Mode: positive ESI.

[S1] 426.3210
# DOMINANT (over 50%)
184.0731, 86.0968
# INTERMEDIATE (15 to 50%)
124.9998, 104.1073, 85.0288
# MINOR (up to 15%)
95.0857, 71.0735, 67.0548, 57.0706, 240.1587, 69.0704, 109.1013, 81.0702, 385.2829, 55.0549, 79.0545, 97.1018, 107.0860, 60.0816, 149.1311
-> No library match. No confident formula. By mass alone: 104.1073 C5H14NO+, 95.0857 C7H11+, 86.0968 C5H12N+, 85.0288 C4H5O2+, 69.0704 C5H9+, 67.0548 C5H7+, 57.0706 C4H9+. Possible markers: 104.1073 (choline), 85.0288 (the acylcarnitine marker). It comes off at 7.0 min.

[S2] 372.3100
# DOMINANT (over 50%)
88.0760
# INTERMEDIATE (15 to 50%)
311.2934 [C20H39O2+ (CH3NO2 lost)], 70.0657, 106.0863, 57.0706 [C4H9+], 283.2626 [C18H35O2+ (C3H7NO2 lost)], 69.0705 [C5H9+], 95.0858 [C7H11+], 81.0704 [C6H9+], 67.0548 [C5H7+]
# MINOR (up to 15%)
184.0729, 55.0549 [C4H7+], 83.0860 [C6H11+], 71.0862 [C5H11+], 97.1013 [C7H13+], 79.0547 [C6H7+], 295.2274 [C18H31O3+ (C3H11NO lost)], 86.0968, 121.1012, 319.2979, 133.1003, 85.1015, 109.1013, 354.3368, 336.3248, 107.0854
-> Tentative composition C21H42NO4+. It comes off at 7.0 min.

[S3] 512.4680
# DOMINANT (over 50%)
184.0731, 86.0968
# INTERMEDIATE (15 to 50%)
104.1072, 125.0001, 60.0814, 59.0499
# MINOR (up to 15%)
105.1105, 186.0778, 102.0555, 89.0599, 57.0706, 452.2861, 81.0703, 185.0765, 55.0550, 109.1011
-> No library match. No confident formula. By mass alone: 104.1072 C5H14NO+, 102.0555 C4H8NO2+, 89.0599 C4H9O2+, 86.0968 C5H12N+, 60.0814 C3H10N+, 59.0499 C3H7O+. Possible markers: 104.1072 (choline). It comes off at 7.0 min.

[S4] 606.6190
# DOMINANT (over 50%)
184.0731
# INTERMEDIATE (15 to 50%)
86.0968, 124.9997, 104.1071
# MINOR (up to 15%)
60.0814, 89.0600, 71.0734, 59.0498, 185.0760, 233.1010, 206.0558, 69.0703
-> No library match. No confident formula. By mass alone: 104.1071 C5H14NO+, 89.0600 C4H9O2+, 86.0968 C5H12N+, 60.0814 C3H10N+. Possible markers: 104.1071 (choline). It comes off at 7.0 min.

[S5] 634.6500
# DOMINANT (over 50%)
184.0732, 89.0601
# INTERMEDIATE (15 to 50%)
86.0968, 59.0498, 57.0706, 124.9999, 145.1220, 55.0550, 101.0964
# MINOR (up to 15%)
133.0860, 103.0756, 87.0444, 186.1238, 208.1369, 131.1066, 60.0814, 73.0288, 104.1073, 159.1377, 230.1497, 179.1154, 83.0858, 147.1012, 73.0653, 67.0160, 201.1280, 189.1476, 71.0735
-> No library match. No confident formula. By mass alone: 104.1073 C5H14NO+, 89.0601 C4H9O2+, 87.0444 C4H7O2+, 86.0968 C5H12N+, 83.0858 C6H11+, 73.0288 C3H5O2+, 60.0814 C3H10N+, 59.0498 C3H7O+, 57.0706 C4H9+, 55.0550 C4H7+. Possible markers: 89.0601 (polyethylene glycol unit). It comes off at 7.0 min.

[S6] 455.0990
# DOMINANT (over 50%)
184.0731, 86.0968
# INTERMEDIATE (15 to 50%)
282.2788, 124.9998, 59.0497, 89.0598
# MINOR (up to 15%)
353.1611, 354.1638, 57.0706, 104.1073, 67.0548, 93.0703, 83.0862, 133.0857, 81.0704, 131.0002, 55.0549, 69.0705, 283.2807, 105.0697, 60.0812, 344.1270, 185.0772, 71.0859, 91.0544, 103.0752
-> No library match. No confident formula. By mass alone: 104.1073 C5H14NO+, 93.0703 C7H9+, 89.0598 C4H9O2+, 86.0968 C5H12N+, 83.0862 C6H11+, 81.0704 C6H9+, 69.0705 C5H9+, 67.0548 C5H7+, 59.0497 C3H7O+, 57.0706 C4H9+, 55.0549 C4H7+. Possible markers: 89.0598 (polyethylene glycol unit). It comes off at 7.0 min.

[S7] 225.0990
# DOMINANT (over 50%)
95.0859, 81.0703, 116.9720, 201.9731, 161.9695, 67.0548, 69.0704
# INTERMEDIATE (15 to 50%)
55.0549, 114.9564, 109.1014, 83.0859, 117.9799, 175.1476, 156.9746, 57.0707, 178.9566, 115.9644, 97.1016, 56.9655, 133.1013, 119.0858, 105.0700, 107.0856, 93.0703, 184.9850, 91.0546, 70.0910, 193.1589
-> Likely inorganic or metal-containing ion. This scan alone may not settle the call. It comes off at 7.0 min.

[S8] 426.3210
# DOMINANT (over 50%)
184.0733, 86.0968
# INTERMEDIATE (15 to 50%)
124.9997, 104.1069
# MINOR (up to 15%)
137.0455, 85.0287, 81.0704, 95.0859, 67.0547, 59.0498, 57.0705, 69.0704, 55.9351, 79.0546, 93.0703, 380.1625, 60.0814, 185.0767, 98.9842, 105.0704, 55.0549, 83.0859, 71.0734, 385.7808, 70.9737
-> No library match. No confident formula. By mass alone: 104.1069 C5H14NO+, 95.0859 C7H11+, 86.0968 C5H12N+, 85.0287 C4H5O2+, 81.0704 C6H9+, 79.0546 C6H7+, 69.0704 C5H9+, 67.0547 C5H7+, 59.0498 C3H7O+, 57.0705 C4H9+. Possible markers: 104.1069 (choline). It comes off at 7.0 min.

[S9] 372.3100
# DOMINANT (over 50%)
88.0761
# INTERMEDIATE (15 to 50%)
283.2629 [C18H35O2+ (C3H7NO2 lost)], 311.2934 [C20H39O2+ (CH3NO2 lost)], 106.0864, 184.0732, 57.0706 [C4H9+], 81.0704 [C6H9+], 95.0858 [C7H11+], 70.0656, 55.0548 [C4H7+], 97.1015 [C7H13+], 71.0860 [C5H11+], 69.0705 [C5H9+], 86.0967
# MINOR (up to 15%)
104.1071, 83.0857 [C6H11+], 67.0548 [C5H7+], 109.1016 [C8H13+], 356.2113, 111.1170 [C8H15+], 121.1014 [C9H13+], 277.2174 [C18H29O2+ (C3H13NO2 lost)], 119.0853 [C9H11+], 107.0854 [C8H11+], 85.1018 [C6H13+], 93.0703 [C7H9+], 319.3013, 123.1162 [C9H15+]
-> Tentative composition C21H42NO4+. It comes off at 7.0 min.

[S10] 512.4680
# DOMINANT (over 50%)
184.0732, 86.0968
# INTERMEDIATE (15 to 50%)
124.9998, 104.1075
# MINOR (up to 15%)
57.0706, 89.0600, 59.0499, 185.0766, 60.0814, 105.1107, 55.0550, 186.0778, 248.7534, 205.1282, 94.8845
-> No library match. No confident formula. By mass alone: 104.1075 C5H14NO+, 89.0600 C4H9O2+, 86.0968 C5H12N+, 60.0814 C3H10N+, 59.0499 C3H7O+, 57.0706 C4H9+. Possible markers: 104.1075 (choline). It comes off at 7.0 min.

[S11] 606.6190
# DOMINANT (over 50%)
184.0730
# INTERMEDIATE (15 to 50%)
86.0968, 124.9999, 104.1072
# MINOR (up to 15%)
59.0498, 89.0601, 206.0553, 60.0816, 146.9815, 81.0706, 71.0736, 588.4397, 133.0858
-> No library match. No confident formula. By mass alone: 104.1072 C5H14NO+, 89.0601 C4H9O2+, 86.0968 C5H12N+, 60.0816 C3H10N+, 59.0498 C3H7O+. Possible markers: 104.1072 (choline). It comes off at 7.0 min.

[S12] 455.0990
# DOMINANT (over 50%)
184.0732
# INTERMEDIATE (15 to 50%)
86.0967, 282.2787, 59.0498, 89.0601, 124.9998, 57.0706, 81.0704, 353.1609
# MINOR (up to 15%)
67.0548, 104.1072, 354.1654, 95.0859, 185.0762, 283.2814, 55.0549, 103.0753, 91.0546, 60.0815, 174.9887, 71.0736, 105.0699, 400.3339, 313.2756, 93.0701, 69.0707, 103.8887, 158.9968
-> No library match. No confident formula. By mass alone: 104.1072 C5H14NO+, 95.0859 C7H11+, 89.0601 C4H9O2+, 86.0967 C5H12N+, 81.0704 C6H9+, 67.0548 C5H7+, 59.0498 C3H7O+, 57.0706 C4H9+, 55.0549 C4H7+. Possible markers: 89.0601 (polyethylene glycol unit). It comes off at 7.0 min.

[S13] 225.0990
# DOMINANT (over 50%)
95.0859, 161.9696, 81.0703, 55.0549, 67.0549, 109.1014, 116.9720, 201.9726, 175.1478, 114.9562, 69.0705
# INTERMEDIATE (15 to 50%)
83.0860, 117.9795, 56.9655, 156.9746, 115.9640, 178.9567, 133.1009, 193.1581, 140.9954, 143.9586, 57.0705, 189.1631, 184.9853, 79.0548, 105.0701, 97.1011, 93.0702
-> Likely inorganic or metal-containing ion. This scan alone may not settle the call. It comes off at 7.0 min.

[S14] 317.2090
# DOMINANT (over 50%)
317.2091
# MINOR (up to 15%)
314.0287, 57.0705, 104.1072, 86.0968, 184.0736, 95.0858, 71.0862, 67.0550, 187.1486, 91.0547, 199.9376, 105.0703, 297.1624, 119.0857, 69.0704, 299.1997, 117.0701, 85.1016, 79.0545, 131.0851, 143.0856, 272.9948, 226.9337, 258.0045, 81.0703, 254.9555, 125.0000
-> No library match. No confident formula. Precursor loses H2O to 299.1997. By mass alone: 119.0857 C9H11+, 117.0701 C9H9+, 105.0703 C8H9+, 104.1072 C5H14NO+, 95.0858 C7H11+, 91.0547 C7H7+, 86.0968 C5H12N+, 85.1016 C6H13+, 81.0703 C6H9+, 79.0545 C6H7+, 71.0862 C5H11+, 69.0704 C5H9+, 67.0550 C5H7+, 57.0705 C4H9+. Possible markers: 104.1072 (choline), 91.0547 (benzyl or tropylium). It comes off at 7.0 min.

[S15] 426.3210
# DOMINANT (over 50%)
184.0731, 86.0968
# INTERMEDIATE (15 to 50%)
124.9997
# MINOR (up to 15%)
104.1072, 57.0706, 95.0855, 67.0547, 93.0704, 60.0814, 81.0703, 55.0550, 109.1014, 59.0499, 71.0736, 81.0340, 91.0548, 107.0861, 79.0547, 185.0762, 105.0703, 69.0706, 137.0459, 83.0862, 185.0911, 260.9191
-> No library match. No confident formula. By mass alone: 109.1014 C8H13+, 107.0861 C8H11+, 104.1072 C5H14NO+, 93.0704 C7H9+, 91.0548 C7H7+, 86.0968 C5H12N+, 81.0703 C6H9+, 67.0547 C5H7+, 60.0814 C3H10N+, 59.0499 C3H7O+, 57.0706 C4H9+, 55.0550 C4H7+. It comes off at 7.0 min.

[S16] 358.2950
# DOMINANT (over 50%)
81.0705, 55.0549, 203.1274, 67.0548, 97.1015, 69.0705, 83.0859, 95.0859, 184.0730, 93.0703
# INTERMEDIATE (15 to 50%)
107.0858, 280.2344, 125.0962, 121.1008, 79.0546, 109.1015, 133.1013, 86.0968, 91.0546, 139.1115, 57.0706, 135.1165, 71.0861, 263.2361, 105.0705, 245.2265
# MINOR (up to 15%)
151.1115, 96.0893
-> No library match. Candidate ion formulas, none certain: C20H40NO4+, score 0.74. Assuming C20H40NO4+: fragment formulas: 263.2361 C18H31O+, 245.2265 C18H29+, 203.1274 C10H19O4+, 151.1115 C10H15O+, 139.1115 C9H15O+, 135.1165 C10H15+, 133.1013 C10H13+, 125.0962 C8H13O+, 121.1008 C9H13+, 109.1015 C8H13+, 107.0858 C8H11+, 105.0705 C8H9+, 97.1015 C7H13+, 95.0859 C7H11+, 93.0703 C7H9+, 91.0546 C7H7+, 86.0968 C5H12N+, 83.0859 C6H11+, 81.0705 C6H9+, 79.0546 C6H7+, 71.0861 C5H11+, 69.0705 C5H9+, 67.0548 C5H7+, 57.0706 C4H9+, 55.0549 C4H7+. It comes off at 7.0 min.

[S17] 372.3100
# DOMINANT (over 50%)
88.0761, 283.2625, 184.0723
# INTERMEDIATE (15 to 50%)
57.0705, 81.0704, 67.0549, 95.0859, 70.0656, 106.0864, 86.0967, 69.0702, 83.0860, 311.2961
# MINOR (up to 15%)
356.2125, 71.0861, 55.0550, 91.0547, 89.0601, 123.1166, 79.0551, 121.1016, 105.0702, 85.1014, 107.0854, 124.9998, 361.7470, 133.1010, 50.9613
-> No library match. No confident formula. By mass alone: 121.1016 C9H13+, 106.0864 C4H12NO2+, 105.0702 C8H9+, 95.0859 C7H11+, 91.0547 C7H7+, 89.0601 C4H9O2+, 88.0761 C4H10NO+, 86.0967 C5H12N+, 85.1014 C6H13+, 83.0860 C6H11+, 81.0704 C6H9+, 79.0551 C6H7+, 71.0861 C5H11+, 70.0656 C4H8N+, 69.0702 C5H9+, 67.0549 C5H7+, 57.0705 C4H9+, 55.0550 C4H7+. Possible markers: 70.0656 (proline immonium). It comes off at 7.0 min.

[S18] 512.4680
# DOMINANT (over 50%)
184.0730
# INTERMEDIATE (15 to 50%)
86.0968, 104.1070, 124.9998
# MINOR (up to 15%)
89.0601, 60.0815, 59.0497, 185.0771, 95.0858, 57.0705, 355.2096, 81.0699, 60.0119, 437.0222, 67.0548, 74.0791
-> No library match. No confident formula. By mass alone: 104.1070 C5H14NO+, 89.0601 C4H9O2+, 86.0968 C5H12N+, 60.0815 C3H10N+, 59.0497 C3H7O+. Possible markers: 104.1070 (choline). It comes off at 7.0 min.

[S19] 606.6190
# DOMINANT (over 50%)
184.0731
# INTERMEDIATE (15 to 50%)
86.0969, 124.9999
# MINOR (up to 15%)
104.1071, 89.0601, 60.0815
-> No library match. No confident formula. By mass alone: 104.1071 C5H14NO+, 89.0601 C4H9O2+, 86.0969 C5H12N+, 60.0815 C3H10N+. It comes off at 7.0 min.

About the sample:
Organism: Papio
MS platform: Q Exactive
Preparation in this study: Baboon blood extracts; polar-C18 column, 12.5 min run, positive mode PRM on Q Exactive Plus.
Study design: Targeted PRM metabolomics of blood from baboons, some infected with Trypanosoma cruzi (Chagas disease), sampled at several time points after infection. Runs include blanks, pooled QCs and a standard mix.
Material: blood
Method: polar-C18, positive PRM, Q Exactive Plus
Dataset: Massive UTEP BB Pos PRM 04192019
